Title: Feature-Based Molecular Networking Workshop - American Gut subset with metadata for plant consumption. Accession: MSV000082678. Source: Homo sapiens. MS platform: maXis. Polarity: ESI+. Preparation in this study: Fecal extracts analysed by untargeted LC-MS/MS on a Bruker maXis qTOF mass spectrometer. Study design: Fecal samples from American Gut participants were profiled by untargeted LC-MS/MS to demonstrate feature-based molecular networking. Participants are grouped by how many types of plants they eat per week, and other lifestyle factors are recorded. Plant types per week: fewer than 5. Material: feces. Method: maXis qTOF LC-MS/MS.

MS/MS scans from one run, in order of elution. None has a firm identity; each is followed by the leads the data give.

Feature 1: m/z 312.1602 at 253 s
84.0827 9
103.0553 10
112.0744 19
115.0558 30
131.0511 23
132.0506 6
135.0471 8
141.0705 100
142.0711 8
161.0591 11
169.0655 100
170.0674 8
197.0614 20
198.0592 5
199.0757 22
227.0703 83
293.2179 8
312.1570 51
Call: Formula candidates: C19H22NO3+, score 0.88. Under C19H22NO3+: peaks explained: 227.0703 C14H11O3+, 199.0757 C13H11O2+, 197.0614 C13H9O2+, 169.0655 C12H9O+, 141.0705 C11H9+, 115.0558 C9H7+, 103.0553 C8H7+.

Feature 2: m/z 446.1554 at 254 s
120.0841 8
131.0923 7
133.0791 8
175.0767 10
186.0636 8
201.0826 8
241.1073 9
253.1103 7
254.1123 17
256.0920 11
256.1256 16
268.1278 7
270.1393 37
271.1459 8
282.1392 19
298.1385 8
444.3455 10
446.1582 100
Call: Best ion formula, uncertain: C22H25FN3O4S+. (p = 0.61).
Annotated peaks: m/z 120.0841 C5H14NS+ | m/z 201.0826 C12H10FN2+ | m/z 254.1123 C12H17FN3S+ | m/z 256.1256 C15H15FN3+ | m/z 446.1582 C22H25FN3O4S+ (precursor)
Structure candidates, most likely first: 0.07 Rosuvastatin lactone, CC(C)c1nc(N(C)S(C)(=O)=O)nc(-c2ccc(F)cc2)c1C=CC1CC(O)CC(=O)O1 as [M+H-H2O]+ | 0.06 CC(C)c1nc(N(C)S(C)(=O)=O)nc2c1CC(C1CC=CC(=O)O1)c1cc(F)ccc1-2 as [M+H]+ | 0.05 CC(C)c1nc(N(C)S(C)(=O)=O)nc(-c2ccc(F)cc2)c1C=CC1C=CCC(=O)O1 as [M+H]+ (in silico) | 0.04 CC(C)c1nc(N(C)S(C)(=O)=O)nc(-c2ccc(F)cc2)c1C=CC1CC=CC(=O)O1 as [M+H]+ | 0.78 none of these

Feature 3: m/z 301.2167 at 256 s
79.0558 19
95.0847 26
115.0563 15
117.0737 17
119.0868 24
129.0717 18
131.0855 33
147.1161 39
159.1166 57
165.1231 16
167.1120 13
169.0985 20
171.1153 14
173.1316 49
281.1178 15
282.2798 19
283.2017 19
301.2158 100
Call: By mass alone: 131.0855 C10H11+, 119.0868 C9H11+.

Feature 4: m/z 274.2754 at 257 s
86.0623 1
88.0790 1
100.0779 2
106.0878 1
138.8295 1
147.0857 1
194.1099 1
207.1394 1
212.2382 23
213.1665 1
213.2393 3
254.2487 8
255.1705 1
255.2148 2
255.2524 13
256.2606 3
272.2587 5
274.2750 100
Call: Likely formula C16H35NO2 ([M+H]+, ion C16H36NO2+).

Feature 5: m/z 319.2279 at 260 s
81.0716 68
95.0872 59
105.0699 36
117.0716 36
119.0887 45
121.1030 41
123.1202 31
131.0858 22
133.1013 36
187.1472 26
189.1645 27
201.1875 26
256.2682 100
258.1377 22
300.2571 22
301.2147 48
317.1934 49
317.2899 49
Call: By mass alone: 133.1013 C10H13+, 131.0858 C10H11+, 105.0699 C8H9+.

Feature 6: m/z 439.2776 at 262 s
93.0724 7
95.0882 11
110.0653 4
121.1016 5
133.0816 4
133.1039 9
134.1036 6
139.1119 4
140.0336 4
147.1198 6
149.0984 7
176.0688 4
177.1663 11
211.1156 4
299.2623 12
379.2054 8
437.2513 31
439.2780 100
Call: Composition C21H40N2NaO6+; not identified further. Another ion of the same compound would help confirm this.

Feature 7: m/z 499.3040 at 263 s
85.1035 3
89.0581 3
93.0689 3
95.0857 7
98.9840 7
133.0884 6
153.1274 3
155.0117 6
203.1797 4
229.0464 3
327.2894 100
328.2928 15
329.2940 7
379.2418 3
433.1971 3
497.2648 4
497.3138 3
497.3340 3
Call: Tentatively the lipid LPG 17:0 (C23H47O9P, [M+H]+). (p = 0.90).
Annotated peaks: m/z 95.0857 C7H11+ | m/z 98.9840 H4O4P+ | m/z 155.0117 C3H8O5P+ | m/z 203.1797 C15H23+ | m/z 327.2894 C20H39O3+

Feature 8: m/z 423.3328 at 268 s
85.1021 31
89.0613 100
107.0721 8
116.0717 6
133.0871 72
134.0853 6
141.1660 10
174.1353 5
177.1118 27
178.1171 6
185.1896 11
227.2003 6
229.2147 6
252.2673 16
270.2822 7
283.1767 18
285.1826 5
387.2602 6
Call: Composition C22H47O7+; not identified further. This scan alone may not settle the call.
